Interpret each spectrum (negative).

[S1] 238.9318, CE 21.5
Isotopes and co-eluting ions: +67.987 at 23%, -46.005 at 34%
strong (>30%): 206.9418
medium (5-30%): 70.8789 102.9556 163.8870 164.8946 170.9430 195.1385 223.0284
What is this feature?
Likely inorganic or metal-containing ion. Estimated probability 0.80. It comes off at 2265 s.

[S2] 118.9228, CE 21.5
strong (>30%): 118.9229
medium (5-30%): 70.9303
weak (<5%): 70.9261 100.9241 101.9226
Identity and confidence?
Likely inorganic or metal-containing ion. Estimated probability 0.80. The spectrum may be mixed. It comes off at 2265 s.

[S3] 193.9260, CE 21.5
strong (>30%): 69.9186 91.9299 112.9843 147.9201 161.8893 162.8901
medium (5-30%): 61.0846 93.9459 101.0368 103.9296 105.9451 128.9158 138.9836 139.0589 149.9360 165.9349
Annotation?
Likely inorganic or metal-containing ion. Estimated probability 0.80. The spectrum may be mixed. It comes off at 2266 s.

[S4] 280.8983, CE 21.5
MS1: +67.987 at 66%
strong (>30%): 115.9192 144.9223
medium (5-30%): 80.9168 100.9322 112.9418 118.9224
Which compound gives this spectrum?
Likely inorganic or metal-containing ion. Estimated probability 0.80. It comes off at 2266 s.

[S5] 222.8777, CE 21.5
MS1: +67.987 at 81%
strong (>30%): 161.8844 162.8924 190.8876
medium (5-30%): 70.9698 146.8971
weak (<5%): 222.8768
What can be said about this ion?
Likely inorganic or metal-containing ion. Estimated probability 0.80. It comes off at 2266 s.

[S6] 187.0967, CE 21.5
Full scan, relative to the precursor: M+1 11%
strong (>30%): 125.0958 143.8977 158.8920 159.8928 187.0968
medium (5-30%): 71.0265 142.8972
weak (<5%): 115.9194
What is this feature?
Likely inorganic or metal-containing ion. This scan alone may not settle the call. Estimated probability 0.78. It comes off at 2266 s.

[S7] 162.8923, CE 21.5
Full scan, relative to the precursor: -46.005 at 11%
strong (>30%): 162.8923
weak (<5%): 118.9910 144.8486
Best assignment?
Likely inorganic or metal-containing ion. This scan alone may not settle the call. Estimated probability 0.78. It comes off at 2266 s.

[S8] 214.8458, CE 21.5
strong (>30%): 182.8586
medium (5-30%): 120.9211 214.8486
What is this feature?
Likely inorganic or metal-containing ion. Estimated probability 0.65. The spectrum may be mixed. It comes off at 2267 s.

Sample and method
Organism or sample type: Solanum lycopersicum
Instrument: Thermo Q Exactive Plus Orbitrap
Run details: treatment: control (no waterlogging); method: C30 reversed phase, negative mode; strain: Moneymaker; material: roots; extract: isopropanol/chloroform/methanol lipid extraction
Study: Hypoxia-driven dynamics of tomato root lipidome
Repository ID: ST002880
